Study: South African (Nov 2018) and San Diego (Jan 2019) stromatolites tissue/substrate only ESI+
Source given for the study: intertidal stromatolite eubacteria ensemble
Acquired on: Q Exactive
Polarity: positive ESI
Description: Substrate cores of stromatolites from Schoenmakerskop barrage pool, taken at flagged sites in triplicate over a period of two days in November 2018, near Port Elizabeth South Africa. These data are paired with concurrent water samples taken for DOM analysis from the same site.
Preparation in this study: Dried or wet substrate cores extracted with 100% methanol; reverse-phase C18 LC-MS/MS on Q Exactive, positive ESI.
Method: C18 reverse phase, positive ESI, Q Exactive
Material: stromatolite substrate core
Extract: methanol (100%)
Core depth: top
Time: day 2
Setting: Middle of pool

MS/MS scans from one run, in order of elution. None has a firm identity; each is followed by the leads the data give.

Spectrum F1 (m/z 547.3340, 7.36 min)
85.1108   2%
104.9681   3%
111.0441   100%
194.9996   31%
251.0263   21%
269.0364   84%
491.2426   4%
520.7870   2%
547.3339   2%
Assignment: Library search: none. Tentative formulas, best first: C35H48O3P+ (score 0.79, explains 79%); C36H48ClO2+ (score 0.17, explains 79%). If right, neutral C35H47O3P, [M+H]+. By mass alone: 111.0441 C6H7O2+.

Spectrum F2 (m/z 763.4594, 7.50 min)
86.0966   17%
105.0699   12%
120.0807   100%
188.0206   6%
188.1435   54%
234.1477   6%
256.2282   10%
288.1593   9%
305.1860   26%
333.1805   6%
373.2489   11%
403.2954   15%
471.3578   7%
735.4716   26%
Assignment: Likely formula C43H62N4O8 ([M+H]+, ion C43H63N4O8+). Likely class: Peptidomimetics.
Peaks: 86.0966 = C5H12N+ | 105.0699 = C8H9+ | 120.0807 = C8H10N+ | 188.1435 = C13H18N+ | 256.2282 = C15H30NO2+ | 288.1593 = C17H22NO3+ | 305.1860 = C17H25N2O3+ | 333.1805 = C18H25N2O4+ | 373.2489 = C22H33N2O3+ | 403.2954 = C24H39N2O3+ | 471.3578 = C29H47N2O3+ | 735.4716 = C42H63N4O7+ (CO lost)

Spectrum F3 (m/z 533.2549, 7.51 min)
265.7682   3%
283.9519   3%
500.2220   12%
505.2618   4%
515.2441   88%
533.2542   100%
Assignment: Likely formula C33H32N4O3 ([M+H]+, ion C33H33N4O3+). Likely class: Tetrapyrroles and derivatives.
Peaks: 500.2220 = C32H28N4O2+• | 505.2618 = C32H33N4O2+ (CO lost) | 515.2441 = C33H31N4O2+ (H2O lost) | 533.2542 = C33H33N4O3+ precursor

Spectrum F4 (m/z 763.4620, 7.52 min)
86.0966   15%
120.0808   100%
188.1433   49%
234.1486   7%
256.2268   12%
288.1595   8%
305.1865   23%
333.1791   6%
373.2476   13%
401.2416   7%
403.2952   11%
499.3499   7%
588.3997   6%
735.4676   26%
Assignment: Likely formula C43H62N4O8 ([M+H]+, ion C43H63N4O8+). Likely class: Peptidomimetics.
Peaks: 86.0966 = C5H12N+ | 120.0808 = C8H10N+ | 188.1433 = C13H18N+ | 234.1486 = C14H20NO2+ | 256.2268 = C15H30NO2+ | 288.1595 = C17H22NO3+ | 305.1865 = C17H25N2O3+ | 373.2476 = C22H33N2O3+ | 403.2952 = C24H39N2O3+ | 499.3499 = C25H47N4O6+ | 588.3997 = C33H54N3O6+ | 735.4676 = C42H63N4O7+ (CO lost)

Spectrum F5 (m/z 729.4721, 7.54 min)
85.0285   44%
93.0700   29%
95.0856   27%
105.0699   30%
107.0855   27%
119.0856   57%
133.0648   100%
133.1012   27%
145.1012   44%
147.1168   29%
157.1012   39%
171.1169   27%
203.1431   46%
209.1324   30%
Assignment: Ion formula probably C46H65O7+.
Peaks: 85.0285 = C4H5O2+ | 93.0700 = C7H9+ | 95.0856 = C7H11+ | 105.0699 = C8H9+ | 107.0855 = C8H11+ | 119.0856 = C9H11+ | 133.0648 = C9H9O+ | 133.1012 = C10H13+ | 145.1012 = C11H13+ | 147.1168 = C11H15+ | 157.1012 = C12H13+ | 171.1169 = C13H15+ | 203.1431 = C14H19O+ | 209.1324 = C16H17+

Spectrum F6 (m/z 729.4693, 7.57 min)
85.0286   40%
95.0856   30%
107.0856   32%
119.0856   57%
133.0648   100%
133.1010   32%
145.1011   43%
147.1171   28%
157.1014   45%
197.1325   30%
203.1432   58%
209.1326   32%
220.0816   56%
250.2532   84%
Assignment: Likely formula C46H64O7 ([M+H]+, ion C46H65O7+).
Peaks: 85.0286 = C4H5O2+ | 95.0856 = C7H11+ | 107.0856 = C8H11+ | 119.0856 = C9H11+ | 133.0648 = C9H9O+ | 133.1010 = C10H13+ | 145.1011 = C11H13+ | 147.1171 = C11H15+ | 157.1014 = C12H13+ | 197.1325 = C15H17+ | 203.1432 = C14H19O+ | 209.1326 = C16H17+

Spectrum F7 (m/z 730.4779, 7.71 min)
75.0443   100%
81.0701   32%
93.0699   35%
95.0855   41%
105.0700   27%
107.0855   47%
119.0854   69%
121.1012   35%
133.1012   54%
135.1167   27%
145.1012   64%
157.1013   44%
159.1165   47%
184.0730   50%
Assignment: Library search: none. Formula: undetermined. By mass alone: 159.1165 C12H15+, 157.1013 C12H13+, 145.1012 C11H13+, 135.1167 C10H15+, 133.1012 C10H13+, 121.1012 C9H13+, 119.0854 C9H11+, 107.0855 C8H11+, 105.0700 C8H9+, 95.0855 C7H11+, 93.0699 C7H9+, 81.0701 C6H9+, 75.0443 C3H7O2+.

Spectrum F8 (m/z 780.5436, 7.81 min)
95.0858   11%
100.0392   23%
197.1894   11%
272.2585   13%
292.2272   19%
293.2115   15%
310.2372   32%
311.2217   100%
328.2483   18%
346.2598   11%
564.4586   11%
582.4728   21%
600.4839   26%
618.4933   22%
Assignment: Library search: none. Formula: undetermined. By mass alone: 100.0392 C4H6NO2+, 95.0858 C7H11+.

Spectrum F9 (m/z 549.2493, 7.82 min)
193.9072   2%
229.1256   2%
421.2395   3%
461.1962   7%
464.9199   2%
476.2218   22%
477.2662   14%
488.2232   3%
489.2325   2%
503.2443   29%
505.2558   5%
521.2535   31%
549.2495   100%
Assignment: Ion formula probably C33H33N4O4+.
Chance of each structure for C33H32N4O4 [M+H]+: 9% C=Cc1c(C)c2cc3nc4c5c6[nH]c(cc7nc(cc1[nH]2)C(C)=C7CC)c(C)c6C(=O)OC5(O)C(=O)CCC4C3C | 5% C=CC1=C(C)c2cc3[nH]c(c4c5[nH]c(cc6nc(cc1n2)C(C)=C6CC)c(C)c5C(=O)OC4=O)C(CCC=O)C3C (in silico) | 86% other
Peaks: 461.1962 = C29H25N4O2+ (C4H8O2 lost) | 476.2218 = C32H30NO3+ (CH3N3O lost) | 477.2662 = C31H33N4O+ (C2O3 lost) | 503.2443 = C32H31N4O2+ (CH2O2 lost) | 521.2535 = C32H33N4O3+ (CO lost) | 549.2495 = C33H33N4O4+ precursor

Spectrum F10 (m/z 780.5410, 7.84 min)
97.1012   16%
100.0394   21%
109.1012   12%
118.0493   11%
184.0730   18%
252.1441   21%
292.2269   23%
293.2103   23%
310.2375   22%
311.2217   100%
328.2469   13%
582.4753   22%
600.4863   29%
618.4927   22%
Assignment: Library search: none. Formula: undetermined. By mass alone: 118.0493 C4H8NO3+, 109.1012 C8H13+, 100.0394 C4H6NO2+, 97.1012 C7H13+.

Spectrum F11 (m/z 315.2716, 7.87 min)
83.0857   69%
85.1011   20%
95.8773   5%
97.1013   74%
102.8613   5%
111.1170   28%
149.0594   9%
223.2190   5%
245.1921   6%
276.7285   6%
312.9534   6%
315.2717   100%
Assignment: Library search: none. Formula: undetermined. By mass alone: 111.1170 C8H15+, 97.1013 C7H13+, 85.1011 C6H13+, 83.0857 C6H11+.

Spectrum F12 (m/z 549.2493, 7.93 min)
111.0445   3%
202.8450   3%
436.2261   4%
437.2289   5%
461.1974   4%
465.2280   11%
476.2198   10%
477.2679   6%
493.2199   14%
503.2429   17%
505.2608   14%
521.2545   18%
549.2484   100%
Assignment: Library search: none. Formula: undetermined. Mass differences fit CO to 521.2545, CO2 to 505.2608, CH2O2 to 503.2429. By mass alone: 111.0445 C6H7O2+.

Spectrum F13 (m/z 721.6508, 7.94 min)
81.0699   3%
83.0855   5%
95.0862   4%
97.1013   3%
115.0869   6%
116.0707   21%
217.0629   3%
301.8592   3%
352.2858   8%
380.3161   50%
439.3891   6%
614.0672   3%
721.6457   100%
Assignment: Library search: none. Formula: undetermined. By mass alone: 116.0707 C5H10NO2+, 115.0869 C5H11N2O+, 97.1013 C7H13+, 95.0862 C7H11+, 83.0855 C6H11+, 81.0699 C6H9+.

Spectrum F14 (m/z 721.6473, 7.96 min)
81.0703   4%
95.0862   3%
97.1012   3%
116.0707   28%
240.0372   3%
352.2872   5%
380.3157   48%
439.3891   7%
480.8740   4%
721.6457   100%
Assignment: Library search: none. Tentative formulas, best first: C44H85N2O5+ (score 0.31, explains 86%). By mass alone: 116.0707 C5H10NO2+, 97.1012 C7H13+, 95.0862 C7H11+, 81.0703 C6H9+.

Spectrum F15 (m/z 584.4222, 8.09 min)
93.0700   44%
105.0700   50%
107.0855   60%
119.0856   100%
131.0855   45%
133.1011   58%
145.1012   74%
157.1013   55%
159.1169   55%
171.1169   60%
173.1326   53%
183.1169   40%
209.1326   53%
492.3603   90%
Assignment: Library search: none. Tentative formulas, best first: C38H54N3O2+ (score 0.14, explains 100%). By mass alone: 173.1326 C13H17+, 171.1169 C13H15+, 159.1169 C12H15+, 157.1013 C12H13+, 145.1012 C11H13+, 133.1011 C10H13+, 131.0855 C10H11+, 119.0856 C9H11+, 107.0855 C8H11+, 105.0700 C8H9+, 93.0700 C7H9+.

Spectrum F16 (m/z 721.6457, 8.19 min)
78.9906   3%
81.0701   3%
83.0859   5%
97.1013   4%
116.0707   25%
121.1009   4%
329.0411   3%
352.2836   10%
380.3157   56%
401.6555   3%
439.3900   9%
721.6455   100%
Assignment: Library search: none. Tentative formulas, best first: C44H85N2O5+ (score 0.67, explains 89%). Under C44H85N2O5+: peaks explained: 439.3900 C26H51N2O3+, 380.3157 C23H42NO3+, 352.2836 C21H38NO3+, 121.1009 C9H13+, 116.0707 C5H10NO2+, 97.1013 C7H13+, 83.0859 C6H11+, 81.0701 C6H9+.

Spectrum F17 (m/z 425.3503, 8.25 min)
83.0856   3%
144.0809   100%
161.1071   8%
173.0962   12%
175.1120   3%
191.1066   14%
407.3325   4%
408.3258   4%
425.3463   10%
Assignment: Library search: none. Tentative formulas, best first: C21H50N2O4P+ (score 0.68, explains 80%); C23H45N4O3+ (score 0.24, explains 74%); C26H46N2NaO+ (score 0.08, explains 63%). By mass alone: 161.1071 C10H13N2+, 144.0809 C10H10N+.

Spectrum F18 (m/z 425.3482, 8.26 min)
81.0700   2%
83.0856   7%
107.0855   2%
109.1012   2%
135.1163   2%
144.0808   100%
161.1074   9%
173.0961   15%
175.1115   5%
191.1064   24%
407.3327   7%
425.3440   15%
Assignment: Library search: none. Tentative formulas, best first: C23H45N4O3+ (score 0.90, explains 83%). If right, neutral C23H44N4O3, [M+H]+. Under C23H45N4O3+: fragment formulas: 191.1064 C12H15O2+, 175.1115 C12H15O+, 173.0961 C12H13O+, 161.1074 C10H13N2+, 144.0808 C10H10N+, 83.0856 C6H11+.

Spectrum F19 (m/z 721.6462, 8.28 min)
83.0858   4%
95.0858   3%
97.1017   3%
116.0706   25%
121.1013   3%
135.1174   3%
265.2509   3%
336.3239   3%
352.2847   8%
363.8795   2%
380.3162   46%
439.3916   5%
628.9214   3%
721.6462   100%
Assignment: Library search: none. Tentative formulas, best first: C44H85N2O5+ (score 0.79, explains 73%). Under C44H85N2O5+: peaks explained: 439.3916 C26H51N2O3+, 380.3162 C23H42NO3+, 352.2847 C21H38NO3+, 135.1174 C10H15+, 121.1013 C9H13+, 116.0706 C5H10NO2+, 97.1017 C7H13+, 95.0858 C7H11+, 83.0858 C6H11+.

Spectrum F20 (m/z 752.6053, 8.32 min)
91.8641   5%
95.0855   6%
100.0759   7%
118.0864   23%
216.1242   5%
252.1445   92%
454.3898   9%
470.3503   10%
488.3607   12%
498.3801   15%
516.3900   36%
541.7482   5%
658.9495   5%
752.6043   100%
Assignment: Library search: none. Tentative formulas, best first: C44H82NO8+ (score 0.79, explains 72%). If right, neutral C44H81NO8, [M+H]+. Under C44H82NO8+: fragments: 516.3900 C28H54NO7+, 498.3801 C28H52NO6+, 488.3607 C26H50NO7+, 454.3898 C27H52NO4+, 252.1445 C10H22NO6+, 118.0864 C5H12NO2+, 100.0759 C5H10NO+, 95.0855 C7H11+.

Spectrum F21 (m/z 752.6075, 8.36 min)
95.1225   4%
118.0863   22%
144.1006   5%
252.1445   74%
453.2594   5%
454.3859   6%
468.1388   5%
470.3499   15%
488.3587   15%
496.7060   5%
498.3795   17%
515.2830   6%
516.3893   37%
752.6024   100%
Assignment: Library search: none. Tentative formulas, best first: C44H82NO8+ (score 0.16, explains 66%). By mass alone: 118.0863 C5H12NO2+.

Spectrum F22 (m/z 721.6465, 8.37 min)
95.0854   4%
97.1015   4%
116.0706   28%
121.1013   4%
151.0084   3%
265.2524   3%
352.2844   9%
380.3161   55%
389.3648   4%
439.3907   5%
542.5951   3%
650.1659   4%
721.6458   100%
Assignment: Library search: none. Tentative formulas, best first: C44H85N2O5+ (score 0.66, explains 84%). Under C44H85N2O5+: fragment formulas: 439.3907 C26H51N2O3+, 380.3161 C23H42NO3+, 352.2844 C21H38NO3+, 265.2524 C18H33O+, 121.1013 C9H13+, 116.0706 C5H10NO2+, 97.1015 C7H13+, 95.0854 C7H11+.

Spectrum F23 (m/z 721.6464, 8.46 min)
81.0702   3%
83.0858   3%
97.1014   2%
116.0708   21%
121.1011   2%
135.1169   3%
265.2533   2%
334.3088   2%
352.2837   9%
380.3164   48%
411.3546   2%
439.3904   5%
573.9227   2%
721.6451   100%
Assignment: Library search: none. Tentative formulas, best first: C44H85N2O5+ (score 0.78, explains 72%). Under C44H85N2O5+: main product ions: 439.3904 C26H51N2O3+, 380.3164 C23H42NO3+, 352.2837 C21H38NO3+, 265.2533 C18H33O+, 135.1169 C10H15+, 121.1011 C9H13+, 116.0708 C5H10NO2+, 97.1014 C7H13+, 83.0858 C6H11+, 81.0702 C6H9+.

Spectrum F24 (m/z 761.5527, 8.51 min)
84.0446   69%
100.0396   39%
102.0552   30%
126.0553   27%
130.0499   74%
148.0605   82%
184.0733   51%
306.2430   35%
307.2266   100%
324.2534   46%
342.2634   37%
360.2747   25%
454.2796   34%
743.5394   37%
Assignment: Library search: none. Formula: undetermined. Mass differences fit H2O to 743.5394. By mass alone: 130.0499 C5H8NO3+, 126.0553 C6H8NO2+, 102.0552 C4H8NO2+, 100.0396 C4H6NO2+, 84.0446 C4H6NO+. Often a marker: 84.0446 (glutamate or glutamine fragment); isomers are possible.

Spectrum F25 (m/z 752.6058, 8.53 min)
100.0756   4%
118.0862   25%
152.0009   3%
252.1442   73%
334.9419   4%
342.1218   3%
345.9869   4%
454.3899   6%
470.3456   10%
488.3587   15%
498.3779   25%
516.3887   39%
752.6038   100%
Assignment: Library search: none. Tentative formulas, best first: C44H82NO8+ (score 0.61, explains 83%). If right, neutral C44H81NO8, [M+H]+. Under C44H82NO8+: fragments: 516.3887 C28H54NO7+, 498.3779 C28H52NO6+, 488.3587 C26H50NO7+, 470.3456 C26H48NO6+, 454.3899 C27H52NO4+, 252.1442 C10H22NO6+, 118.0862 C5H12NO2+, 100.0756 C5H10NO+.

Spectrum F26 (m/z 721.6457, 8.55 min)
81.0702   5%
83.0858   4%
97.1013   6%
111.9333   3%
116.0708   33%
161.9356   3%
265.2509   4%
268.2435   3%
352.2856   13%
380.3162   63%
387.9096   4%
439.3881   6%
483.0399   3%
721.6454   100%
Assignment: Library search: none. Tentative formulas, best first: C44H85N2O5+ (score 0.78, explains 70%). Under C44H85N2O5+: peaks explained: 439.3881 C26H51N2O3+, 380.3162 C23H42NO3+, 352.2856 C21H38NO3+, 116.0708 C5H10NO2+, 97.1013 C7H13+, 83.0858 C6H11+, 81.0702 C6H9+.

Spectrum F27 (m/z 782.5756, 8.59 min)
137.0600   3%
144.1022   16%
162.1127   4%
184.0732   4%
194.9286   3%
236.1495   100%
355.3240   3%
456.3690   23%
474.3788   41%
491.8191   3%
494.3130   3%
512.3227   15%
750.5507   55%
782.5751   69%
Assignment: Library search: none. Formula: undetermined. Mass differences fit CH4O to 750.5507. By mass alone: 144.1022 C7H14NO2+.

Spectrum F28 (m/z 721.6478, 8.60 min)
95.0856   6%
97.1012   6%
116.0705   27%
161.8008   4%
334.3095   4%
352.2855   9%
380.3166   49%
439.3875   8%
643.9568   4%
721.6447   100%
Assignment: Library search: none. Tentative formulas, best first: C44H85N2O5+ (score 0.15, explains 86%). By mass alone: 116.0705 C5H10NO2+, 97.1012 C7H13+, 95.0856 C7H11+.

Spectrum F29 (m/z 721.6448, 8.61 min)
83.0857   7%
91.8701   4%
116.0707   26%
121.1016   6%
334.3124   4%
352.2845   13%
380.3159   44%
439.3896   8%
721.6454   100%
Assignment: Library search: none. Tentative formulas, best first: C44H85N2O5+ (score 0.57, explains 86%). Under C44H85N2O5+: fragments: 439.3896 C26H51N2O3+, 380.3159 C23H42NO3+, 352.2845 C21H38NO3+, 121.1016 C9H13+, 116.0707 C5H10NO2+, 83.0857 C6H11+.
